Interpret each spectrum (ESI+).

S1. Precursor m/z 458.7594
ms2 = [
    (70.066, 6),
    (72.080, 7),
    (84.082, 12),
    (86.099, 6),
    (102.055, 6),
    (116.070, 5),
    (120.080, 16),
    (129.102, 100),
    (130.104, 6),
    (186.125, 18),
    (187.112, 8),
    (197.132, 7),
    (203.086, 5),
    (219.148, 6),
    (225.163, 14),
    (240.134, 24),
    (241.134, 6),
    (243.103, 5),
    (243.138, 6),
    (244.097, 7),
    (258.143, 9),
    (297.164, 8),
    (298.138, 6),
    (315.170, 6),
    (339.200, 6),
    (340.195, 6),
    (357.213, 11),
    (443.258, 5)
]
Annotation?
By mass alone: 129.102 C6H13N2O+, 102.055 C4H8NO2+, 72.080 C4H10N+, 70.066 C4H8N+. tR 1.0 min.

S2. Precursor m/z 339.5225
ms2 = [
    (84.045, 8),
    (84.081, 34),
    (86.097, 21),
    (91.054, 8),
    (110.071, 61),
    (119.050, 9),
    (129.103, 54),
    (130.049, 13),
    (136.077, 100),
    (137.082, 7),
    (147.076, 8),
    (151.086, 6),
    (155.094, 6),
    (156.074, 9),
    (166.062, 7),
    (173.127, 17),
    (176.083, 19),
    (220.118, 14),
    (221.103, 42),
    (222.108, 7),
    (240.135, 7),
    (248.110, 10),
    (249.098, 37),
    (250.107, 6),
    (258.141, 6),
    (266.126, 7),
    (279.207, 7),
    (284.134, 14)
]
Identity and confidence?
By mass alone: 129.103 C6H13N2O+, 110.071 C5H8N3+, 91.054 C7H7+, 86.097 C5H12N+, 84.081 C5H10N+. tR 1.2 min.

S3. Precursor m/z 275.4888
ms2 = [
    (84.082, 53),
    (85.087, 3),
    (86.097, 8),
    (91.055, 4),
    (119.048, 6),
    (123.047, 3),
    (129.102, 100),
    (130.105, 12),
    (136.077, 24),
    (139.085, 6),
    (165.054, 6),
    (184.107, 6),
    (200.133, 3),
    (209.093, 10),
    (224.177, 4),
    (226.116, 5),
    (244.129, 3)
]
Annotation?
No annotation. tR 1.0 min.

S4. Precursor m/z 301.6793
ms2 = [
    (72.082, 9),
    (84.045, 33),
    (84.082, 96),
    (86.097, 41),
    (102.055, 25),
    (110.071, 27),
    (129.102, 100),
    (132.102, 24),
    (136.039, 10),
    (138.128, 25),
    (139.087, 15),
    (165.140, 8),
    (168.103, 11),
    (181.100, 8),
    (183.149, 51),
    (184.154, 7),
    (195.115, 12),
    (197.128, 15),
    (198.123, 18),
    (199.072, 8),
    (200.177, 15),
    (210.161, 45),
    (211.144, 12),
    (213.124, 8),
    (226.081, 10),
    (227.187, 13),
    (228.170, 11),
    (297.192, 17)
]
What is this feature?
Unknown. tR 1.2 min.

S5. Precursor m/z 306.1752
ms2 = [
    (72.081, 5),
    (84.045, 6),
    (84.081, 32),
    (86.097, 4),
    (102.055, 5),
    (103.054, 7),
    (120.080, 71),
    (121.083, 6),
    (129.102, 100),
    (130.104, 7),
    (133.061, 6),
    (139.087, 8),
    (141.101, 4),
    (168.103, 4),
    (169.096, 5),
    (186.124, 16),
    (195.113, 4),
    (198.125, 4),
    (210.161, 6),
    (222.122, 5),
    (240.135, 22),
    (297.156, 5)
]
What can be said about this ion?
By mass alone: 103.054 C8H7+, 102.055 C4H8NO2+, 84.081 C5H10N+, 84.045 C4H6NO+, 72.081 C4H10N+. tR 1.2 min.

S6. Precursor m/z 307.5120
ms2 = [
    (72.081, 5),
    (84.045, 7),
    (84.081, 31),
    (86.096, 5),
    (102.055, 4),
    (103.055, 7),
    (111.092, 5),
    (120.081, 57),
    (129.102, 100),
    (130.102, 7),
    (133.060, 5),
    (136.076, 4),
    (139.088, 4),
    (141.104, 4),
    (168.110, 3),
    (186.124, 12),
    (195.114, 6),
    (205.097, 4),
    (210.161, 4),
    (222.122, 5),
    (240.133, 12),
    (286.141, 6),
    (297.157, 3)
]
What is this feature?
By mass alone: 103.055 C8H7+, 84.081 C5H10N+, 84.045 C4H6NO+, 72.081 C4H10N+. tR 1.0 min.

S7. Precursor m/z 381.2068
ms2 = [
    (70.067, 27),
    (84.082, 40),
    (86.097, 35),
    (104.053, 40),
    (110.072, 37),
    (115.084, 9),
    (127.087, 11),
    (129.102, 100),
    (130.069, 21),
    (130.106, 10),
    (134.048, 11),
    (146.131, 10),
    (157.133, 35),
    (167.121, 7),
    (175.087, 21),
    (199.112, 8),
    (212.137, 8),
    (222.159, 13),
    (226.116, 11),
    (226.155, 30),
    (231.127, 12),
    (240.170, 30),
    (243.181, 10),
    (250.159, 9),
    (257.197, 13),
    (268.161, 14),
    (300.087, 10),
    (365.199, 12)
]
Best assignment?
By mass alone: 86.097 C5H12N+, 84.082 C5H10N+. tR 0.9 min.

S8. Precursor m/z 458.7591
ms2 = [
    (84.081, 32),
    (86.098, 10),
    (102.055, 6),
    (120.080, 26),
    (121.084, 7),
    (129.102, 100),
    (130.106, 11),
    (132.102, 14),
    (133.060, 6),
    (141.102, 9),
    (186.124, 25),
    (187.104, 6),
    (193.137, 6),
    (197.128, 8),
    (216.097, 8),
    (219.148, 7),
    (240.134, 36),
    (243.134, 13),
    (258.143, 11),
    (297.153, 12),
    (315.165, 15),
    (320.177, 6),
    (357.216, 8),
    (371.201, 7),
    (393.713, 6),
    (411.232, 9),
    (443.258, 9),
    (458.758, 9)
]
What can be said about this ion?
By mass alone: 132.102 C6H14NO2+, 129.102 C6H13N2O+, 102.055 C4H8NO2+, 84.081 C5H10N+. tR 1.0 min.

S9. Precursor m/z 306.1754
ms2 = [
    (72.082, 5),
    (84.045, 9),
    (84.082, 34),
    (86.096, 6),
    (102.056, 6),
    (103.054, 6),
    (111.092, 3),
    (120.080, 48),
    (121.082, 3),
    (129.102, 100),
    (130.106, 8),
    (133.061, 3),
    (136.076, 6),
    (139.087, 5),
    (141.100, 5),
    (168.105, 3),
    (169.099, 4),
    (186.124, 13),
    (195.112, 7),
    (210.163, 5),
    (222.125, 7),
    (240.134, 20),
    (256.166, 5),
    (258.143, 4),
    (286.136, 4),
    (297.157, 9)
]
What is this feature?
By mass alone: 103.054 C8H7+, 86.096 C5H12N+, 84.082 C5H10N+. tR 1.0 min.

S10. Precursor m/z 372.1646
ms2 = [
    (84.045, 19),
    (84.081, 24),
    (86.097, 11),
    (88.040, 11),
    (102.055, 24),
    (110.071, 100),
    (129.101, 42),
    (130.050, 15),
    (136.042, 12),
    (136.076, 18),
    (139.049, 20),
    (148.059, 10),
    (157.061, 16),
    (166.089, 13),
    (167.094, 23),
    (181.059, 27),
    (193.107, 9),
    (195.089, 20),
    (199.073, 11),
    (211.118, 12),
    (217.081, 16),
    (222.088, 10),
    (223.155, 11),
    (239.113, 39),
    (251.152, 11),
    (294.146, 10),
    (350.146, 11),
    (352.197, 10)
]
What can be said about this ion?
By mass alone: 157.061 C6H9N2O3+, 136.076 C8H10NO+, 130.050 C5H8NO3+, 110.071 C5H8N3+, 102.055 C4H8NO2+, 88.040 C3H6NO2+, 86.097 C5H12N+, 84.081 C5H10N+, 84.045 C4H6NO+. tR 0.9 min.

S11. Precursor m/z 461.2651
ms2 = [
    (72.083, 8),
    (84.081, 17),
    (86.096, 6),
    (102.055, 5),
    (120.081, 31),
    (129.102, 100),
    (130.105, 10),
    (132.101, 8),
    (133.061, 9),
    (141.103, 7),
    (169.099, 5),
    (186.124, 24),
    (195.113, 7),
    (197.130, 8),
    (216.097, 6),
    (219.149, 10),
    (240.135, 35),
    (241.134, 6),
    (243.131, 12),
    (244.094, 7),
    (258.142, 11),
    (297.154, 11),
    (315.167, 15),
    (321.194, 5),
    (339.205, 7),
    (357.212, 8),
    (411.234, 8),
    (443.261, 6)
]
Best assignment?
By mass alone: 141.103 C7H13N2O+, 120.081 C8H10N+, 102.055 C4H8NO2+, 86.096 C5H12N+, 84.081 C5H10N+. tR 1.1 min.

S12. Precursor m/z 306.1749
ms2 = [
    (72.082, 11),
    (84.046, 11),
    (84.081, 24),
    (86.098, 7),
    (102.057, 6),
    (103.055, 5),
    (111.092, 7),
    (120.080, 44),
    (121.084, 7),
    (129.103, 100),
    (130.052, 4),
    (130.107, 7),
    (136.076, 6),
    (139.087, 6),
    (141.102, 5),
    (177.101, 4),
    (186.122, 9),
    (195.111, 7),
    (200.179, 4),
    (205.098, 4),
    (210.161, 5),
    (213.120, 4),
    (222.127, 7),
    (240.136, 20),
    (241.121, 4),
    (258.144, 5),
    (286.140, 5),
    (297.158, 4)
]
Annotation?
By mass alone: 111.092 C6H11N2+, 103.055 C8H7+, 84.081 C5H10N+. tR 1.0 min.

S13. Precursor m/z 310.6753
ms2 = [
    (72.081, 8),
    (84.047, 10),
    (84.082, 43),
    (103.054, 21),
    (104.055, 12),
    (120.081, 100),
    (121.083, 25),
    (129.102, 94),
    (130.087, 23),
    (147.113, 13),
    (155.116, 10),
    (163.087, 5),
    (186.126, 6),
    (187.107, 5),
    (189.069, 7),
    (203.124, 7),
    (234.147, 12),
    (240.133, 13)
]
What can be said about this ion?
By mass alone: 103.054 C8H7+, 72.081 C4H10N+. tR 1.1 min.

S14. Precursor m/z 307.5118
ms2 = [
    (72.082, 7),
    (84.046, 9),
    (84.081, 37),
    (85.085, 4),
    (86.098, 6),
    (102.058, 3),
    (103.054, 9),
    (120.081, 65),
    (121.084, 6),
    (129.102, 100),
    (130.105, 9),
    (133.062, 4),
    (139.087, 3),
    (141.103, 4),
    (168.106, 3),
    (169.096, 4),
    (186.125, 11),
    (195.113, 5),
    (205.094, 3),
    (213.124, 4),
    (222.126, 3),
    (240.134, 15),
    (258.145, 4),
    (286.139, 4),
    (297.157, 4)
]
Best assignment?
By mass alone: 103.054 C8H7+, 84.081 C5H10N+. tR 1.1 min.

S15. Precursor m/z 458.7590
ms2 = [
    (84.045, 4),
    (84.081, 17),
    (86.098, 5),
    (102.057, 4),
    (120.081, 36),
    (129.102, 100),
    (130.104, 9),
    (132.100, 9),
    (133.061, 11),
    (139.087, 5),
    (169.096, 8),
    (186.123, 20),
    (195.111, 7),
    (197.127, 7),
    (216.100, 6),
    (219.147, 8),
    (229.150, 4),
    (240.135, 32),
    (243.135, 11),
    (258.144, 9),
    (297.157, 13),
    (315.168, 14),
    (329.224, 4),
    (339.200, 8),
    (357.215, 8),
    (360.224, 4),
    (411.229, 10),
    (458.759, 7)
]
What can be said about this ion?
By mass alone: 139.087 C7H11N2O+, 120.081 C8H10N+, 84.081 C5H10N+. tR 1.1 min.

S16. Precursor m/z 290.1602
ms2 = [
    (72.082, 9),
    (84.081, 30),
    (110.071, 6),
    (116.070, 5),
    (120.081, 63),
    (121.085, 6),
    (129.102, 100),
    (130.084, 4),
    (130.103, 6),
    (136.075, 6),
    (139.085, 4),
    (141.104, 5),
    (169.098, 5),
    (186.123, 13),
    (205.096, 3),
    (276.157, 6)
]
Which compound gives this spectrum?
Tentative composition C13H24NO6+. This ion alone may not settle the call. tR 0.9 min.

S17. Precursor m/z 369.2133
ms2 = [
    (84.082, 29),
    (110.070, 12),
    (112.087, 7, "C5H10N3+"),
    (120.081, 10, "C8H10N+"),
    (129.068, 6),
    (129.103, 100, "C6H13N2O+"),
    (130.107, 7),
    (136.075, 31, "C8H10NO+"),
    (139.091, 8),
    (146.061, 5, "C9H8NO+"),
    (147.116, 5, "C11H15+"),
    (157.132, 6),
    (165.053, 13, "C7H7N3O2+•"),
    (166.086, 5),
    (167.086, 6, "C13H11+"),
    (182.082, 5, "C9H12NO3+ (loss of C8H17N3O2)"),
    (184.106, 6),
    (198.115, 6),
    (200.140, 12, "C9H18N3O2+ (loss of C8H11NO3)"),
    (209.089, 10, "C5H13N4O5+ (loss of C12H16)"),
    (221.101, 6),
    (224.173, 6),
    (226.119, 9, "C10H16N3O3+ (loss of C7H13NO2)"),
    (227.101, 5),
    (244.127, 7),
    (275.148, 5),
    (310.176, 16, "C15H24N3O4+ (loss of C2H5NO)"),
    (350.147, 7)
]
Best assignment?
Tentative composition C17H29N4O5+. Estimated probability 0.52. tR 0.9 min.

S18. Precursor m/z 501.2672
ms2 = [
    (70.066, 3),
    (110.071, 5, "C5H8N3+"),
    (129.066, 5, "C5H9N2O2+"),
    (143.082, 15, "C6H11N2O2+"),
    (153.064, 9),
    (170.092, 8, "C7H12N3O2+"),
    (171.077, 11, "C7H11N2O3+"),
    (172.075, 8),
    (187.108, 100, "C8H15N2O3+"),
    (188.103, 41, "C7H14N3O3+"),
    (189.110, 4),
    (198.088, 61, "C8H12N3O3+"),
    (199.091, 12),
    (212.102, 8),
    (216.098, 45, "C8H14N3O4+"),
    (238.121, 8),
    (253.123, 3),
    (254.117, 3),
    (269.161, 8),
    (271.135, 5),
    (280.130, 4, "C13H18N3O4+"),
    (286.177, 5, "C13H24N3O4+"),
    (287.171, 4, "C12H23N4O4+"),
    (297.153, 27, "C8H21N6O6+"),
    (298.146, 4, "C18H20NO3+"),
    (315.162, 9, "C8H23N6O7+ (loss of C13H14O)")
]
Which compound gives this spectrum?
Tentative composition C21H37N6O8+. Estimated probability 0.55. tR 0.9 min.

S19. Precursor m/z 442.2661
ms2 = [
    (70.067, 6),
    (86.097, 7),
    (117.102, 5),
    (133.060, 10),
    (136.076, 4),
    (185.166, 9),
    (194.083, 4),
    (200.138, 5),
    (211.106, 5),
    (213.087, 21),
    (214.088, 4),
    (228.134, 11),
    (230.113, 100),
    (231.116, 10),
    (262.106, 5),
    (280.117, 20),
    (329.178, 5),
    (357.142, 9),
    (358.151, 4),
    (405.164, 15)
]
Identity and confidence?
Composition C20H36N5O6+; not identified further. A better scan would help confirm this. tR 0.8 min.

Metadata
Source given for the study: food metagenome
Instrument: maXis
Run details: material: Sour_cream; extract: ethanol-water (19:1); setting: solid material, frozen; method: C18 reverse phase UHPLC, ESI positive, Bruker maXis impact HD
Title: GFOP - Food - Beverage - Data set 1
Tags: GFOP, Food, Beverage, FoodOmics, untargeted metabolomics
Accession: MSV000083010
